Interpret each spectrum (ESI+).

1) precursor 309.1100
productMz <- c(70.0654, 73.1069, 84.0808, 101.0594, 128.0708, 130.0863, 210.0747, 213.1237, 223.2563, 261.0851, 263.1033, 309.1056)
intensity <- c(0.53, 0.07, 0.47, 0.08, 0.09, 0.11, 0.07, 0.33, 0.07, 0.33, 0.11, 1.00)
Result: Low-mass fragments fit 130.0863 C6H12NO2+, 128.0708 C6H10NO2+, 101.0594 C5H9O2+, 84.0808 C5H10N+, 70.0654 C4H8N+. Possible markers: 84.0808 (lysine or pipecolate immonium), 70.0654 (proline immonium). It comes off at 28 s.

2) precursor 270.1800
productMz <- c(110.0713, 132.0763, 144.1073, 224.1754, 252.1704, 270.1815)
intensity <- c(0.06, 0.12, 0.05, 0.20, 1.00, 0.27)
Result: Neutral losses: H2O to 252.1704, CH2O2 to 224.1754. Candidate ion formulas, none certain: C13H24N3O3+ (90% of fragment height). The first would be C13H23N3O3 as [M+H]+. Under C13H24N3O3+: fragments: 252.1704 C13H22N3O2+, 224.1754 C12H22N3O+, 132.0763 C4H10N3O2+, 110.0713 C5H8N3+. It comes off at 182 s.

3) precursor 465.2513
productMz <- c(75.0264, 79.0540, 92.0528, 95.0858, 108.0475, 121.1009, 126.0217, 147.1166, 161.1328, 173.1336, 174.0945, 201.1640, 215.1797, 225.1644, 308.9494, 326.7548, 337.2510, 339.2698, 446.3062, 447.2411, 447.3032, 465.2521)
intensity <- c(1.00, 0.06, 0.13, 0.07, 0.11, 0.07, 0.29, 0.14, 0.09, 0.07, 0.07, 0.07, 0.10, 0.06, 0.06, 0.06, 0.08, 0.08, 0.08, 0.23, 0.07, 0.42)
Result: Neutral losses: H2O to 447.2411. Low-mass fragments fit 161.1328 C12H17+, 147.1166 C11H15+, 121.1009 C9H13+, 95.0858 C7H11+, 79.0540 C6H7+. Candidate ion formulas, none certain: C23H37N4O4S+ (81% of fragment height). It comes off at 275 s.

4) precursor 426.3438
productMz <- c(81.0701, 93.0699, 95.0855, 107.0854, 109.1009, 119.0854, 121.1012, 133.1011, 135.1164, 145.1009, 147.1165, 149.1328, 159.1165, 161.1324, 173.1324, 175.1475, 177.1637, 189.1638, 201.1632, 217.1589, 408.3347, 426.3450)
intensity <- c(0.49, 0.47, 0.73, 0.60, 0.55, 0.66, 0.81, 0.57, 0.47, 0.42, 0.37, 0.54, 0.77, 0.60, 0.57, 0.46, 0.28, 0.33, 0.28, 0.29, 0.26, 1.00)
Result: Ion formula probably C29H45O2+. The selected precursor is its M+1 isotope peak. It comes off at 327 s.

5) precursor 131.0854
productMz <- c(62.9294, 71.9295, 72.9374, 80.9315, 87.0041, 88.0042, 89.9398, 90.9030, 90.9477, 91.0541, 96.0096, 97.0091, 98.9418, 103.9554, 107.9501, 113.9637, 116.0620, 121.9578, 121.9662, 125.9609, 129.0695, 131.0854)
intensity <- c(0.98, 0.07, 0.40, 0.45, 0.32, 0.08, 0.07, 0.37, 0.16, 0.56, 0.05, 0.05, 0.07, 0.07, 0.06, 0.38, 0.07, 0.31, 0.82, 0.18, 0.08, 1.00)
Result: Ion formula probably C10H11+. Much of the strong signal is not assigned to this ion. It comes off at 369 s.

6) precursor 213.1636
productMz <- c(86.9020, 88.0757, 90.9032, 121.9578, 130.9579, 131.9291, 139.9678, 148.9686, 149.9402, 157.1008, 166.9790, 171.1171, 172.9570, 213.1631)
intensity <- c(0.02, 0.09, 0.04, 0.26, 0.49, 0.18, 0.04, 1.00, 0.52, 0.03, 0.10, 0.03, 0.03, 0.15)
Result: Ion formula probably C16H21+. Possibly formed in the source. Much of the strong signal is not assigned to this ion. It comes off at 421 s.

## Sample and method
Species: Rattus norvegicus
Instrument: Q Exactive
This injection: material: cecum; extract: 50% MeOH; setting: site MI; method: C18 reverse phase, positive mode, Q Exactive
Project: CMI - SEED - Cecum Metabolomics
